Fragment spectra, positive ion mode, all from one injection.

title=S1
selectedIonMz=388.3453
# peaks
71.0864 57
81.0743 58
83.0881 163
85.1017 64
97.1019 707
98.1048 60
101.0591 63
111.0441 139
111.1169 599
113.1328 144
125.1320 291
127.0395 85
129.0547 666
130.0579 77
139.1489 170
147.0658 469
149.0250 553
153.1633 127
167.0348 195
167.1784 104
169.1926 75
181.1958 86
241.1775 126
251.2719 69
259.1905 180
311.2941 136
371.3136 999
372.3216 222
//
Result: Ion C22H46NO4+, likely [M+NH4]+ of C22H42O4; structure open. Elutes at 13.3 min.
Peak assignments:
- 311.2941 C20H39O2+ (C2H7NO2 lost)
- 259.1905 C14H27O4+ (C8H19N lost)
- 181.1958 C13H25+
- 153.1633 C11H21+
- 147.0658 C6H11O4+
- 139.1489 C10H19+
- 129.0547 C6H9O3+
- 127.0395 C6H7O3+
- 125.1320 C9H17+
- 113.1328 C8H17+
- 111.1169 C8H15+
- 111.0441 C6H7O2+
- 101.0591 C5H9O2+
- 97.1019 C7H13+
- 85.1017 C6H13+
- 71.0864 C5H11+

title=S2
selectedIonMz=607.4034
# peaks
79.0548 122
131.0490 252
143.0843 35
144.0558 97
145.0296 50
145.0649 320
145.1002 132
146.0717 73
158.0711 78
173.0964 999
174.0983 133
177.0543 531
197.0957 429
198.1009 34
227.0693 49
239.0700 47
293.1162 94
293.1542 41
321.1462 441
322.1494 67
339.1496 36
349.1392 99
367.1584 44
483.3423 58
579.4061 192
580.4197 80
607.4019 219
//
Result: Small ions: 158.0711 C9H8N3+, 79.0548 C6H7+. Formula: undetermined. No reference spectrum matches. Elutes at 13.2 min.

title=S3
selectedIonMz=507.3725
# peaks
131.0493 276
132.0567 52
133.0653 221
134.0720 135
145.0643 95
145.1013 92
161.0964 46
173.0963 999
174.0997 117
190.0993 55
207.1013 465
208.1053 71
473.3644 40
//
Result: Ion formula probably C30H51O6+. Elutes at 13.2 min.
Peak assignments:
- 207.1013 C12H15O3+
- 173.0963 C12H13O+
- 161.0964 C11H13O+
- 145.1013 C11H13+
- 145.0643 C10H9O+
- 134.0720 C9H10O+•
- 133.0653 C9H9O+
- 131.0493 C9H7O+

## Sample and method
Source: Euphorbia hyssopifolia
MS platform: Maxis II q-TOF
Preparation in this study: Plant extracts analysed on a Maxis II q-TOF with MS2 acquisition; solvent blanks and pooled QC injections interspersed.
Material: stem
Study: Various plant parts
Accession: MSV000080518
